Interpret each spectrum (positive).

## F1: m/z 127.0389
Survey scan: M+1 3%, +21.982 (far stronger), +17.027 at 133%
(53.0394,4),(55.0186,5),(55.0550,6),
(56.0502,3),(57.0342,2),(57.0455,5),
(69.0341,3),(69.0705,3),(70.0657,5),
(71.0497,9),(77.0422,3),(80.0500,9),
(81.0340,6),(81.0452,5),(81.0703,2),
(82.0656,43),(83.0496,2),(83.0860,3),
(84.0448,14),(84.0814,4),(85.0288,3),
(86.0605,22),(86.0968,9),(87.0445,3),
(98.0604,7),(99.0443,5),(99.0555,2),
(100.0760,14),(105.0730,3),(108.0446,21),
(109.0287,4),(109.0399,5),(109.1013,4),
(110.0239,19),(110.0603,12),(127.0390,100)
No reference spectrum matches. Formula: undetermined. Neutral losses: CO to 99.0443, CH2O2 to 81.0340, C2H2O3 to 53.0394. Low-mass fragments fit 109.0287 C6H5O2+, 99.0443 C5H7O2+, 87.0445 C4H7O2+, 85.0288 C4H5O2+, 83.0496 C5H7O+, 81.0452 C4H5N2+, 81.0340 C5H5O+, 71.0497 C4H7O+, 69.0341 C4H5O+. tR 707 s. Energy setting: 30.

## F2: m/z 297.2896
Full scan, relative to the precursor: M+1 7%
(88.0761,3),(102.0914,1),(256.2632,100) "C16H34NO+ loss of C2H3N",
(257.2665,10),(297.2893,2) "C18H37N2O+ (precursor)"
Ion formula probably C18H37N2O+. tR 708 s. Energy setting: 30.

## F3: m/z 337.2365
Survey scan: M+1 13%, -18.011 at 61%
(55.0551,17) "C4H7+",(57.0708,23) "C4H9+",(67.0549,49) "C5H7+",
(69.0705,32) "C5H9+",(79.0549,17) "C6H7+",(81.0704,57) "C6H9+",
(83.0864,24) "C6H11+",(87.0445,42) "C4H7O2+",(93.0705,23) "C7H9+",
(95.0859,57) "C7H11+",(105.0705,19) "C8H9+",(109.1013,36) "C8H13+",
(115.0391,32) "C5H7O3+",(119.0861,24) "C9H11+",(121.1016,24) "C9H13+",
(123.1170,16) "C9H15+",(131.0858,31) "C10H11+",(133.1020,19) "C10H13+",
(135.1175,26) "C10H15+",(145.1015,21) "C11H13+ loss of C9H20O4",(147.1176,16) "C11H15+ loss of C9H18O4",
(157.1019,27) "C12H13+ loss of C8H20O4",(171.1166,36) "C13H15+ loss of C7H18O4",(173.1337,16) "C13H17+ loss of C7H16O4",
(185.0967,24) "C13H13O+ loss of C7H20O3",(199.1123,32),(203.1798,18) "C15H23+ loss of C5H10O4",
(241.1951,17) "C18H25+ loss of C2H8O4",(255.2122,17) "C19H27+ loss of CH6O4",(257.1905,27) "C18H25O+ loss of C2H8O3",
(259.2064,22) "C18H27O+ loss of C2H6O3",(273.2221,22) "C19H29O+ loss of CH2O2 + H2O",(275.2016,25) "C18H27O2+ loss of C2H6O2",
(283.2057,42) "C20H27O+ loss of 3 H2O",(301.2163,100) "C20H29O2+ loss of 2 H2O",(319.2270,22) "C20H31O3+ loss of H2O"
[M+H-H2O]+ of C20H34O5; probably dinoprost, CCCCCC(O)C=CC1C(O)CC(O)C1CC=CCCCC(=O)O or a near isomer. tR 710 s. Energy setting: 30.
Ranked candidates: 46% dinoprost, CCCCCC(O)C=CC1C(O)CC(O)C1CC=CCCCC(=O)O as [M+H-H2O]+; 24% PGB1, CCCCCC(O)C=CC1=C(CCCCCCC(=O)O)C(=O)CC1 as [M+H]+; 5% Prostaglandin F2-alpha 1,11-lactone, CCCCCC(O)C=CC1C2CC(O)C1CC=CCCCC(=O)O2 as [M+H]+; 5% 5-F2c-IsoP, CCCCCC=CCC1C(O)CC(O)C1C=CC(O)CCCC(=O)O as [M+H-H2O]+; 20% something else

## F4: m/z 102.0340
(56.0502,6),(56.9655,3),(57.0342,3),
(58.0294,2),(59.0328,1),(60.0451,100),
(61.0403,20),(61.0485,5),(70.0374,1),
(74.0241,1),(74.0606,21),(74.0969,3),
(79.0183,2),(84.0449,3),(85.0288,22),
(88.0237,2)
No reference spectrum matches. Formula: undetermined. The spectrum may be mixed. tR 706 s. Energy setting: 30.

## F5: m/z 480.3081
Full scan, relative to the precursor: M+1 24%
(55.0551,3),(57.0704,2),(62.0608,25) "C2H8NO+",
(67.0546,6) "C5H7+",(69.0706,2),(80.0132,2),
(81.0706,3),(83.0862,3),(84.0665,2),
(85.0651,3),(85.9752,1),(86.0969,7) "C5H12N+",
(88.0396,9) "C3H6NO2+",(88.9376,2),(95.0862,3),
(97.1015,2),(104.1072,72) "C5H14NO+",(109.1012,3),
(121.1018,2),(124.9996,3),(128.0105,2),
(155.0101,10) "C3H8O5P+",(161.1317,2),(163.1490,2),
(184.0734,16) "C5H15NO4P+",(308.2948,10) "C20H38NO+ loss of C3H9O6P",(331.8657,2),
(339.2889,100),(340.2930,10),(390.0899,2),
(414.4075,2),(451.4156,2)
The ion is C23H47NO7P+. Likely class: Glycerophospholipids. tR 706 s. Energy setting: 30.

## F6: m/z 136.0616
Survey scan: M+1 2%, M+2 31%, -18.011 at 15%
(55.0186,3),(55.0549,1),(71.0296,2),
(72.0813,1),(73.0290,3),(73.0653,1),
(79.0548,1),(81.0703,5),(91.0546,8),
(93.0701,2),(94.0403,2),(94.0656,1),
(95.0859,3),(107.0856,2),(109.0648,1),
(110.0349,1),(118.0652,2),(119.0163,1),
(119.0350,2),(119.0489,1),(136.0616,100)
Ion formula probably C5H6N5+. tR 706 s. Energy setting: 30.

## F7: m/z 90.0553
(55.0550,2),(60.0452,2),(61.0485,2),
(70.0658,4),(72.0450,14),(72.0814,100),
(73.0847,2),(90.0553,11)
Likely formula C3H7NO2 ([M+H]+, ion C3H8NO2+). Some main peaks are unassigned, so the spectrum may be mixed. The spectrum may be mixed. tR 706 s. Energy setting: 30.

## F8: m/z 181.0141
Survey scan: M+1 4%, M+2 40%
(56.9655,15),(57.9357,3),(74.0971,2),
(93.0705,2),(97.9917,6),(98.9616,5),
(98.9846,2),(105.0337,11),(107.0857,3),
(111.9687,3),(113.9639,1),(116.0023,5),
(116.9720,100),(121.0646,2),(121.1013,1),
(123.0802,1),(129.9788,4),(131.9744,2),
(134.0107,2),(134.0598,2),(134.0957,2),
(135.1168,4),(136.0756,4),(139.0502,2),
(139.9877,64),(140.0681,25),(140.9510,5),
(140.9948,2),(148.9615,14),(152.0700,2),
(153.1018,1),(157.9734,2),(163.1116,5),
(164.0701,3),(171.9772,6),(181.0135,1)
Reads as inorganic or metal-containing ion. tR 709 s. Energy setting: 30.

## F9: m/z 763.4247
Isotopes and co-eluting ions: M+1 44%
(69.0704,8) "C5H9+",(71.0498,20) "C4H7O+",(81.0704,61) "C6H9+",
(85.0289,51) "C4H5O2+",(95.0857,19) "C7H11+",(97.0288,29) "C5H5O2+",
(99.0808,100) "C6H11O+",(107.0857,10) "C8H11+",(109.1015,37) "C8H13+",
(111.0443,28) "C6H7O2+",(115.0394,8) "C5H7O3+",(117.0546,7) "C5H9O3+",
(119.0858,9) "C9H11+",(121.1013,6) "C9H13+",(125.0962,8) "C8H13O+",
(127.1118,22) "C8H15O+",(129.0544,29) "C6H9O3+",(135.0800,6) "C9H11O+",
(135.1168,18) "C10H15+",(145.1009,6) "C11H13+",(159.1166,8) "C12H15+",
(163.0599,7) "C6H11O5+",(175.1113,28) "C12H15O+",(184.0733,25) "C9H12O4+•",
(185.1326,8) "C14H17+",(187.1483,7) "C14H19+",(201.1273,9) "C14H17O+",
(203.1428,35) "C14H19O+",(215.1426,8) "C15H19O+",(219.1004,17),
(229.1575,7),(259.1323,9),(283.2065,18) "C20H27O+",
(297.2211,23) "C21H29O+",(345.2057,19) "C21H29O4+",(763.4164,6)
Ion formula probably C41H63O13+. tR 708 s. Energy setting: 30.

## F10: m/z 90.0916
(55.0550,2),(60.0451,2),(61.0484,1),
(70.0657,5),(72.0450,15),(72.0814,100) "C4H10N+ loss of H2O",
(73.0848,3),(90.0917,60) "C4H12NO+ (precursor)"
Likely Dimethylethanolamine, CN(C)CCO (C4H11NO, [M+H]+). Likely class: Organonitrogen compounds. The spectrum may be mixed. tR 707 s. Energy setting: 30.
Ranked candidates for C4H11NO [M+H]+: 76% Dimethylethanolamine, CN(C)CCO; 24% something else

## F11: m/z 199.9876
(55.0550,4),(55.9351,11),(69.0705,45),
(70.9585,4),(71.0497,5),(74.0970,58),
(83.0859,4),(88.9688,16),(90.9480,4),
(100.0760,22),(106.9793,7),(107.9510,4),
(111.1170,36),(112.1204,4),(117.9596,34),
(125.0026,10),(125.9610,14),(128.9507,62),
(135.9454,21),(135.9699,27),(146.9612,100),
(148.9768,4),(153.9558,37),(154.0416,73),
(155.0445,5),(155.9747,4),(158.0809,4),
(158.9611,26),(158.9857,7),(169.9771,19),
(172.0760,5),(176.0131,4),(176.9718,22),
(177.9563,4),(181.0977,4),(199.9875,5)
Probably not a sample metabolite as such: iron adduct ion, FeC5H8N2O3+. The spectrum may be mixed. tR 710 s. Energy setting: 30.

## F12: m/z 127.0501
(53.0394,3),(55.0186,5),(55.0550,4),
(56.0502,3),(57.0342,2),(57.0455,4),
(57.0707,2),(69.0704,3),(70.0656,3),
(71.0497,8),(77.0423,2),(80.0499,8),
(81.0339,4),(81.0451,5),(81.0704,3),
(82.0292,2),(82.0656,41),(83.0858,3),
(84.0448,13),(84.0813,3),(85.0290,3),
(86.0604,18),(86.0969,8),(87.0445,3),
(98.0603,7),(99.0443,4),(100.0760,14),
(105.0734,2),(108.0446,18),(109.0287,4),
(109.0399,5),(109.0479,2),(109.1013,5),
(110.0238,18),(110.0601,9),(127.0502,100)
Likely formula C5H6N2O2 ([M+H]+, ion C5H7N2O2+). The spectrum may be mixed. tR 707 s. Energy setting: 30.

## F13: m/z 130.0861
(56.0502,1),(77.9990,1),(84.0448,100) "C4H6NO+ loss of C2H6O",
(84.0812,5) "C5H10N+ loss of CH2O2",(85.0481,3),(86.0068,1),
(87.0044,30),(96.0096,9),(110.0202,1),
(113.9638,5),(130.0862,3) "C6H12NO2+ (precursor)"
Likely formula C6H11NO2 ([M+H]+, ion C6H12NO2+). The spectrum may be mixed. tR 707 s. Energy setting: 30.

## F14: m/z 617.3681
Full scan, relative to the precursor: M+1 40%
(57.0342,13) "C3H5O+",(69.0342,8) "C4H5O+",(69.0703,9) "C5H9+",
(73.0290,44) "C3H5O2+",(81.0704,70) "C6H9+",(85.0288,25) "C4H5O2+",
(95.0858,31) "C7H11+",(97.0286,10) "C5H5O2+",(99.0808,100) "C6H11O+",
(107.0854,9) "C8H11+",(109.1013,47) "C8H13+",(111.0443,8) "C6H7O2+",
(121.1014,13) "C9H13+",(125.0962,12) "C8H13O+",(127.1116,32) "C8H15O+",
(135.1169,25) "C10H15+",(145.0494,9) "C6H9O4+",(145.1013,11) "C11H13+",
(146.9807,9),(147.1170,9) "C11H15+",(175.1117,41) "C12H15O+",
(184.0724,7),(185.1326,29) "C14H17+",(203.1432,37) "C14H19O+",
(215.1433,13) "C15H19O+",(218.8295,8),(219.1022,11) "C13H15O3+",
(229.1218,11),(231.1382,7) "C15H19O2+",(247.1324,13),
(259.1331,13) "C16H19O3+",(283.2048,14),(297.2211,16) "C21H29O+",
(325.2529,12) "C23H33O+",(345.2051,14),(467.3181,12) "C30H43O4+ loss of C5H10O5"
Ion formula probably C35H53O9+. tR 709 s. Energy setting: 30.

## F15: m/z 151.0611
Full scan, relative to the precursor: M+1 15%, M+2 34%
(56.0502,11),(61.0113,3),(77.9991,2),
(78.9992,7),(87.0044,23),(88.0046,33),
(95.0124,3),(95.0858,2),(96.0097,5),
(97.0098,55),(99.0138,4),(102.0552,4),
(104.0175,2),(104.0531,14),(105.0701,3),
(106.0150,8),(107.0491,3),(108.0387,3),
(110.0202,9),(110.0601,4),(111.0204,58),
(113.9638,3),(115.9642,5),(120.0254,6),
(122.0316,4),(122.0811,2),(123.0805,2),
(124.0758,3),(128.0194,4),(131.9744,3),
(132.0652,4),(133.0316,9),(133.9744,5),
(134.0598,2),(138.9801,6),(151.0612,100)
Ion formula probably C5H12NO2S+. What was isolated is the M+1 isotope of that ion. tR 707 s. Energy setting: 30.

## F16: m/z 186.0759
(70.0656,14) "C4H8N+ loss of C4H4O4",(72.0815,8) "C4H10N+ loss of C4H2O4",(83.0862,13) "C6H11+ loss of C2HNO4",
(84.0448,18) "C4H6NO+ loss of C4H6O3",(85.0288,16) "C4H5O2+ loss of C4H7NO2",(88.0220,50),
(88.0762,5) "C4H10NO+ loss of C4H2O3",(98.0602,39) "C5H8NO+ loss of C3H4O3",(99.0448,7) "C5H7O2+ loss of C3H5NO2",
(112.0766,11) "C6H10NO+ loss of C2H2O3",(114.0552,16) "C5H8NO2+ loss of C3H4O2",(116.9523,10),
(117.9801,10),(118.9679,13),(119.9752,29),
(126.0550,44) "C6H8NO2+ loss of C2H4O2",(126.0917,8),(127.0392,8) "C6H7O3+ loss of C2H5NO",
(132.9675,9),(134.9624,17),(140.0706,48) "C7H10NO2+ loss of CH2O2",
(140.1073,13),(140.1436,12),(143.9812,8),
(144.0655,77) "C6H10NO3+ loss of C2H2O",(144.1382,100),(145.0497,8) "C6H9O4+ loss of C2H3N",
(145.0689,9),(145.1418,16),(146.0603,9),
(149.0711,20),(158.0814,11) "C7H12NO3+ loss of CO",(163.9654,8),
(167.0821,16),(168.0656,8) "C8H10NO3+ loss of H2O",(186.0763,39) "C8H12NO4+ (precursor)"
Ion formula probably C8H12NO4+. The spectrum may be mixed. tR 709 s. Energy setting: 30.

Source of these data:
Source: Mus musculus
Instrument: Thermo Q Exactive Orbitrap
Run details: material: kidney; method: positive mode; treatment: unilateral ischemia-reperfusion (UIR); strain: C57BL/6; time: day 21 after surgery
Project: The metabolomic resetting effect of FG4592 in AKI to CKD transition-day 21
